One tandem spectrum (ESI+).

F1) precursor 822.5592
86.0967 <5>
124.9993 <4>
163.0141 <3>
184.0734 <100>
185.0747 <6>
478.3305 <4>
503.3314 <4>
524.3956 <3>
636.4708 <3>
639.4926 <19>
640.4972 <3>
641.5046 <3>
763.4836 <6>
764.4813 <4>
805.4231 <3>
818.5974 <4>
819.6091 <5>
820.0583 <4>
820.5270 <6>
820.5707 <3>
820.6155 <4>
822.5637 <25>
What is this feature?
A weak lead: PC 38:6;O, C46H80NO9P, [M+H]+. A better scan would help confirm this. Eluted at 9.4 min.

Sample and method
MS platform: maXis 4G
Run type: blank
Title: Nobel twin study blood plasma
Keywords: blood, serum, twins, NAFLD, Cirrhosis
